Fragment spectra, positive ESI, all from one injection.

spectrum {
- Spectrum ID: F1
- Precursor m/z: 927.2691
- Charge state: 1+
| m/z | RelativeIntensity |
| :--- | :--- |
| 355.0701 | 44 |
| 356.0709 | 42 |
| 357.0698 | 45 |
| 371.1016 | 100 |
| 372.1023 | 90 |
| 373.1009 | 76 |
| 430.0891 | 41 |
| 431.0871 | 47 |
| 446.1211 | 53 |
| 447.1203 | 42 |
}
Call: No annotation. RT 0.9 min.

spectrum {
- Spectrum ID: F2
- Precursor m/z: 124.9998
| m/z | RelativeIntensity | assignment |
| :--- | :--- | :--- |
| 43.0182 | 10 | C2H3O+ loss of H3O3P |
| 45.0344 | 30 | C2H5O+ loss of HPO3 |
| 80.9736 | 39 | H2O3P+ loss of C2H4O |
| 81.0342 | 7 |  |
| 98.9850 | 100 | H4O4P+ loss of C2H2 |
| 124.9991 | 8 | C2H6O4P+ precursor |
}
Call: Likely formula C2H5O4P ([M+H]+, ion C2H6O4P+). Estimated probability 0.73. RT 1.2 min.
Structure candidates, most likely first: O=P1(O)OCCO1 as [M+H]+ (0.39) | 2-Hydroxyethyl phosphate, O=P(O)(O)OCCO as [M+H-H2O]+ (0.08) | none of these (0.53)

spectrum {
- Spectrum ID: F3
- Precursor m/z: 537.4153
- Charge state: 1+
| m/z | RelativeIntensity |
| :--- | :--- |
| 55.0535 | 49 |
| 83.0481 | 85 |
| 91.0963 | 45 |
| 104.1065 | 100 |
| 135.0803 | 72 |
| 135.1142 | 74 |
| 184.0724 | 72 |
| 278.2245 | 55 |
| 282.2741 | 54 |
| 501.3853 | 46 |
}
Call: By mass alone: 104.1065 C5H14NO+, 55.0535 C4H7+. RT 1.5 min.

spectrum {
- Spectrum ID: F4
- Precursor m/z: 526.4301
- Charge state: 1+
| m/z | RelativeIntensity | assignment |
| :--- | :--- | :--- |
| 45.0446 | 47 |  |
| 89.0588 | 55 |  |
| 133.0869 | 73 |  |
| 134.0858 | 20 |  |
| 159.0816 | 27 |  |
| 177.1096 | 16 |  |
| 283.1712 | 33 |  |
| 309.1898 | 29 |  |
| 327.2007 | 100 | C14H31O8+ loss of C13H29N |
| 510.4013 | 21 | C26H56NO8+ loss of CH4 |
}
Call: Tentative composition C27H60NO8+. This spectrum alone may not be enough to confirm it. Estimated probability 0.69. RT 0.2 min.

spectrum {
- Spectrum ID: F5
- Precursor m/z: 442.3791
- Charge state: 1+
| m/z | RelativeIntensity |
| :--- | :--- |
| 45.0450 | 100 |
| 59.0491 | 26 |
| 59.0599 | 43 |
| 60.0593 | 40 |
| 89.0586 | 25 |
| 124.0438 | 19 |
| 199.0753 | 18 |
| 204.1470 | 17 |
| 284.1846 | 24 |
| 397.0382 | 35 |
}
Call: By mass alone: 89.0586 C4H9O2+, 59.0599 C2H7N2+, 59.0491 C3H7O+. RT 0.7 min.

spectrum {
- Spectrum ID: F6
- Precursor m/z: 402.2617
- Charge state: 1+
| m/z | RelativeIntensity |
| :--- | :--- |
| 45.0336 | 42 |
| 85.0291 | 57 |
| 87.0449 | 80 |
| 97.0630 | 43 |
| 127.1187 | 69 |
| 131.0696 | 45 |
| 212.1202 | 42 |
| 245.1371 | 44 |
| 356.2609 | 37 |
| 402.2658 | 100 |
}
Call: By mass alone: 87.0449 C4H7O2+, 85.0291 C4H5O2+, 45.0336 C2H5O+. RT 1.6 min.

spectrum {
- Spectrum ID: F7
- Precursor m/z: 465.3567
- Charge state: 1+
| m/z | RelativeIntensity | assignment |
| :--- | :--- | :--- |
| 45.0456 | 25 |  |
| 81.0697 | 24 | C6H9+ |
| 83.0851 | 62 | C6H11+ |
| 111.0806 | 25 | C7H11O+ |
| 177.1273 | 24 | C12H17O+ |
| 227.1433 | 25 | C16H19O+ |
| 303.2278 | 29 |  |
| 411.3230 | 55 | C28H43O2+ loss of 3 H2O |
| 429.3399 | 100 |  |
| 447.3447 | 41 | C28H47O4+ loss of H2O |
}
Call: Likely formula C28H48O5 ([M+H]+, ion C28H49O5+). Estimated probability 0.84. RT 1.5 min.
Structure candidates for C28H48O5 [M+H]+, most likely first: Castasterone, CC(C)C(C)C(O)C(O)C(C)C1CCC2C3CC(=O)C4CC(O)C(O)CC4(C)C3CCC12C (0.21) | 7-oxotyphasterol, CC(C)C(C)C(O)C(O)C(C)C1CCC2C3COC(=O)C4CC(O)CCC4(C)C3CCC12C (0.03) | none of these (0.76)

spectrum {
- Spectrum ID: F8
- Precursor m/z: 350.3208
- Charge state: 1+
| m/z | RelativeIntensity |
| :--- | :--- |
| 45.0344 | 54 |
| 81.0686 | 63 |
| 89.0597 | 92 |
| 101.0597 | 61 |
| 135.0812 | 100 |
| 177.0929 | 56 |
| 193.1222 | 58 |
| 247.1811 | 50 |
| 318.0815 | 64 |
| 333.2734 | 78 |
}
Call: By mass alone: 135.0812 C9H11O+, 89.0597 C4H9O2+, 45.0344 C2H5O+. RT 1.3 min.

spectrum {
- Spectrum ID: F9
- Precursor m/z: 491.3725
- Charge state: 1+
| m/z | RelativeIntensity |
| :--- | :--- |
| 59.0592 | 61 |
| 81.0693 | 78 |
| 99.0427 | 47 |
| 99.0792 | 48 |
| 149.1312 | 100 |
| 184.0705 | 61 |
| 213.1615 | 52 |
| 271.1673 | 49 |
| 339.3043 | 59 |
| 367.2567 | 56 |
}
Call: Tentative formulas, best first: C26H47N6O3+ (95% of fragment height). By mass alone: 81.0693 C6H9+, 59.0592 C2H7N2+. RT 1.5 min.

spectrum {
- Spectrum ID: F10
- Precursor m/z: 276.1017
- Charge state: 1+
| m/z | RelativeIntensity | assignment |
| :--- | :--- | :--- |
| 57.0342 | 20 | C3H5O+ |
| 83.0857 | 29 |  |
| 103.0533 | 100 | C8H7+ loss of C10H7NO2 |
| 117.0703 | 72 | C9H9+ loss of C9H5NO2 |
| 140.0515 | 20 |  |
| 171.1142 | 31 |  |
| 204.1768 | 20 |  |
| 206.0945 | 25 |  |
| 234.0917 | 60 | C16H12NO+ loss of C2H2O |
| 259.1989 | 34 |  |
}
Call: The ion is C18H14NO2+. Estimated probability 0.95. RT 1.5 min.
Structure candidates for C18H15NO3 [M+H-H2O]+, most likely first: oxaprozin, O=C(O)CCc1nc(-c2ccccc2)c(-c2ccccc2)o1 (0.30) | none of these (0.70)

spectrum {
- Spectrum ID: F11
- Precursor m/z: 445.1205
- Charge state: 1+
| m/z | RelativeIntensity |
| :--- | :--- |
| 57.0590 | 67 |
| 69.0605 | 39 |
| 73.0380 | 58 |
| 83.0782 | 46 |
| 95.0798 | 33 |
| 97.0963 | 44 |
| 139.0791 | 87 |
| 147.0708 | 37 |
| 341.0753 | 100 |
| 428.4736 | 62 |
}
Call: No confident match or formula. RT 0.9 min.

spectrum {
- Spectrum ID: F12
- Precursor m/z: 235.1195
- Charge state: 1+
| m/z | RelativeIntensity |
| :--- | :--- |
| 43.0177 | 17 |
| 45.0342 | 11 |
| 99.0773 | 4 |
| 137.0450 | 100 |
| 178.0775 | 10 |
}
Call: Tentative formulas, best first: C11H15N4O2+ (62% of fragment height). Assuming C11H15N4O2+: peaks explained: 137.0450 C5H5N4O+, 45.0342 C2H5O+, 43.0177 C2H3O+. RT 1.7 min.

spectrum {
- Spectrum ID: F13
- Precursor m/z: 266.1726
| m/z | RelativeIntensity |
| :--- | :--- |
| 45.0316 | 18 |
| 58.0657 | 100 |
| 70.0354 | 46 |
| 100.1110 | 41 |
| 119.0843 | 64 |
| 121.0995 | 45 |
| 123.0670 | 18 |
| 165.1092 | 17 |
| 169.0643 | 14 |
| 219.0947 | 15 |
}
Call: By mass alone: 100.1110 C6H14N+, 58.0657 C3H8N+. RT 1.6 min.

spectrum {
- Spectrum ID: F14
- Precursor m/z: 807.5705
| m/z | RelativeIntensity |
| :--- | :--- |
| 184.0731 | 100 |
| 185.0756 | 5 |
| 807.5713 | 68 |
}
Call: Tentative composition C46H81NO8P+. What was isolated is the M+1 isotope of that ion. Estimated probability 0.53. RT 1.6 min.

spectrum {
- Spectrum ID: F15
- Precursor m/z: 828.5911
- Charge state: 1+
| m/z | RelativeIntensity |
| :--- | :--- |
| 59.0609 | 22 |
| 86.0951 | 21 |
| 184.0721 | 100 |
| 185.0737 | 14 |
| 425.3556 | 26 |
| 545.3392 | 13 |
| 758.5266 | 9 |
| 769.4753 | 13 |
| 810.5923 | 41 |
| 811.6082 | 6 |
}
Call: By mass alone: 86.0951 C5H12N+, 59.0609 C2H7N2+. RT 1.4 min.

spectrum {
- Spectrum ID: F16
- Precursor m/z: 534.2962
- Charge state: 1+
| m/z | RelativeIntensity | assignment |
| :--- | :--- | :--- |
| 104.1070 | 100 | C5H14NO+ |
| 105.1085 | 13 |  |
| 133.0835 | 16 |  |
| 205.1526 | 20 |  |
| 242.1574 | 14 |  |
| 389.2676 | 13 |  |
| 448.2019 | 11 |  |
| 475.2214 | 50 | C21H41KO7P+ loss of C3H9N |
| 507.2811 | 16 | C23H49KO7P+ loss of HCN |
| 534.2993 | 42 | C24H50KNO7P+ precursor |
}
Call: Probably LPC 16:0, C24H50NO7P, as [M+K]+. Estimated probability 0.89. RT 1.5 min.

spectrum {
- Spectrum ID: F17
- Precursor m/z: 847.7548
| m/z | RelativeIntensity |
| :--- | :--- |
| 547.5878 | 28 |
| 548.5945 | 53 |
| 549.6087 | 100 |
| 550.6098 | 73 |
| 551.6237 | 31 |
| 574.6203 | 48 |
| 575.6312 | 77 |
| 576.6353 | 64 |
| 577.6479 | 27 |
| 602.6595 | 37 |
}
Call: Tentative composition C53H100NO6+. What was isolated is the M+1 isotope of that ion. RT 0.8 min.

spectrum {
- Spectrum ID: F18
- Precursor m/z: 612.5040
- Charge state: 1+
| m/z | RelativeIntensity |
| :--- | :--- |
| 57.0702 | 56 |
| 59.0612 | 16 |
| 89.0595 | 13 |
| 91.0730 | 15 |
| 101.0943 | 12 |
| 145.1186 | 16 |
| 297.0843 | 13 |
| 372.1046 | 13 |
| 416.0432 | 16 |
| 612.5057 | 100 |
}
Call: Tentative composition C32H70NO9+. RT 1.3 min.

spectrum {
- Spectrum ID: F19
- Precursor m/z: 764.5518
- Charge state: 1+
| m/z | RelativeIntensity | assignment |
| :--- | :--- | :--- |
| 87.0999 | 6 |  |
| 184.0730 | 100 |  |
| 185.0764 | 22 |  |
| 186.0783 | 9 |  |
| 313.2712 | 4 | C19H37O3+ |
| 623.5044 | 69 |  |
| 624.5051 | 17 |  |
}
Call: Tentative composition C42H80NNaO7P+. This ion alone may not settle the call. Estimated probability 0.67. RT 1.1 min.

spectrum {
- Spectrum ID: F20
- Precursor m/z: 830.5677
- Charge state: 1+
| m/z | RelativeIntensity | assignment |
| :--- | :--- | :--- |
| 86.0951 | 13 |  |
| 184.0370 | 17 | C4H11NO5P+ |
| 184.0740 | 80 |  |
| 590.5173 | 8 |  |
| 625.5170 | 9 |  |
| 771.4885 | 7 |  |
| 772.5869 | 9 |  |
| 778.4618 | 9 |  |
| 786.6134 | 11 |  |
| 830.5563 | 100 |  |
}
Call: Tentative composition C48H81NO8P+. Estimated probability 0.81. RT 1.3 min.

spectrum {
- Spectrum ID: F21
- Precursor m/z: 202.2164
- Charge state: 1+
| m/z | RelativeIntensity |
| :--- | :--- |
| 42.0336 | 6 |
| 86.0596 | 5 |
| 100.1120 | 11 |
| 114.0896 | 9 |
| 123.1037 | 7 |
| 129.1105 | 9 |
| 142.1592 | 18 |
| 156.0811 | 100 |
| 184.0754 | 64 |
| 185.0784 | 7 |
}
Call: By mass alone: 142.1592 C9H20N+, 100.1120 C6H14N+. RT 1.5 min.

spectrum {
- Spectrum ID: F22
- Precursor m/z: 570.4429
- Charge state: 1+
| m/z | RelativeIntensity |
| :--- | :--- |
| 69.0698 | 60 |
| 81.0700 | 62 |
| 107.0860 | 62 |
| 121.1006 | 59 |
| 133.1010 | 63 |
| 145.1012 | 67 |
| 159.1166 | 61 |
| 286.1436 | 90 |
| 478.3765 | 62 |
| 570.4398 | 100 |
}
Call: By mass alone: 159.1166 C12H15+, 145.1012 C11H13+, 133.1010 C10H13+, 121.1006 C9H13+, 107.0860 C8H11+, 81.0700 C6H9+, 69.0698 C5H9+. RT 0.9 min.

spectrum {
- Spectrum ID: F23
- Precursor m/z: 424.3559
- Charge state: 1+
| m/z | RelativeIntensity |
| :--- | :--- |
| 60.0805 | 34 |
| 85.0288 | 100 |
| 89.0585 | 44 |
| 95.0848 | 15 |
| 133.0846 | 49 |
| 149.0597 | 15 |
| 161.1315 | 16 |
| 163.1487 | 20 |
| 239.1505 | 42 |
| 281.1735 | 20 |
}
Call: By mass alone: 163.1487 C12H19+, 89.0585 C4H9O2+, 85.0288 C4H5O2+, 60.0805 C3H10N+. RT 1.3 min.

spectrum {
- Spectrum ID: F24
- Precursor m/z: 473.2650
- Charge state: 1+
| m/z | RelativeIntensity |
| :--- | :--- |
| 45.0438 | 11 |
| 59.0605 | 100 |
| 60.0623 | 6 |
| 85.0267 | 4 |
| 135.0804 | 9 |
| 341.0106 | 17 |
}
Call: Tentative formulas, best first: C26H37N2O6+ (60% of fragment height). By mass alone: 59.0605 C2H7N2+. RT 0.8 min.

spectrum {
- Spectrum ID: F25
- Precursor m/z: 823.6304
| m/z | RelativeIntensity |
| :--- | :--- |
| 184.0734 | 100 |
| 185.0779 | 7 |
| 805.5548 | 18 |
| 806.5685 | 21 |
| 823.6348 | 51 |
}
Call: Tentative composition C47H88N2O7P+. This scan alone may not settle the call. Estimated probability 0.68. RT 1.0 min.

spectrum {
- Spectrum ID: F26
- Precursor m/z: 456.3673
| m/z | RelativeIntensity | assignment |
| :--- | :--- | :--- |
| 45.0342 | 29 | C2H5O+ |
| 89.0605 | 100 |  |
| 121.0613 | 25 |  |
| 133.0861 | 34 |  |
| 205.1569 | 35 | C14H21O+ |
| 231.1730 | 19 | C16H23O+ |
| 265.1818 | 17 |  |
| 327.2136 | 21 |  |
| 333.2805 | 24 |  |
| 383.2780 | 82 | C22H39O5+ loss of C4H11N |
}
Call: Tentative composition C26H50NO5+. Estimated probability 0.57. RT 1.2 min.

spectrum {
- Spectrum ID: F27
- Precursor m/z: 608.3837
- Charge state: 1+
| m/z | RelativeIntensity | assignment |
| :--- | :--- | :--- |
| 45.0339 | 44 | C2H5O+ |
| 89.0589 | 39 | C4H9O2+ |
| 95.0485 | 14 | C6H7O+ |
| 117.0896 | 15 | C6H13O2+ |
| 133.0837 | 100 |  |
| 177.1104 | 38 |  |
| 266.1664 | 13 | C19H22O+• |
| 283.1789 | 16 | C15H25NO4+• |
| 591.3578 | 54 | C26H55O14+ loss of NH3 |
| 608.3787 | 23 | C26H58NO14+ precursor |
}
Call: Tentative composition C26H58NO14+. Estimated probability 0.82. RT 1.7 min.

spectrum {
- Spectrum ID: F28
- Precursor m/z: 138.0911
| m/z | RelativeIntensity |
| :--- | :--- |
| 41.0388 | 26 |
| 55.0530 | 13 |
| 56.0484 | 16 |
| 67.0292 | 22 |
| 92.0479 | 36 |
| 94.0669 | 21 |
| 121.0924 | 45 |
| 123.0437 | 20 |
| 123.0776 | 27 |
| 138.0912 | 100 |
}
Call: Likely formula C8H11NO ([M+H]+, ion C8H12NO+). Much of the strong signal is not assigned to this ion. RT 1.4 min.

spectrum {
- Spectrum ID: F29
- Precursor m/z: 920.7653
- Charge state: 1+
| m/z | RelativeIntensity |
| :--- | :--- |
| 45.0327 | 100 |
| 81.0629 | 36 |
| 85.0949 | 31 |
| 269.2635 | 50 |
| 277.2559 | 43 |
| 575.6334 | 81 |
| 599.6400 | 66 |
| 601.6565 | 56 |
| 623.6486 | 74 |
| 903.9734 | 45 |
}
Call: Tentative composition C59H102NO6+. RT 0.8 min.

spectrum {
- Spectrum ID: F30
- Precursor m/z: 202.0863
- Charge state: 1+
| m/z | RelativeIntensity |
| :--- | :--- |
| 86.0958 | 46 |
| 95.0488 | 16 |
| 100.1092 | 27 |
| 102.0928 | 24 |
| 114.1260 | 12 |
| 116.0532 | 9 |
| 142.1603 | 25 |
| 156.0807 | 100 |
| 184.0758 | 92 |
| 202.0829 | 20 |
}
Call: Tentative formulas, best first: C12H12NO2+ (56% of fragment height). If right, neutral C12H11NO2, [M+H]+. Assuming C12H12NO2+: assigned ions: 156.0807 C11H10N+, 95.0488 C6H7O+. Losses from the precursor: CH2O2 to 156.0807. RT 1.5 min.

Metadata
Organism or sample type: Homo sapiens
MS platform: 6545 Q-TOF LC/MS
Run details: dose: 10 uL injection
Title: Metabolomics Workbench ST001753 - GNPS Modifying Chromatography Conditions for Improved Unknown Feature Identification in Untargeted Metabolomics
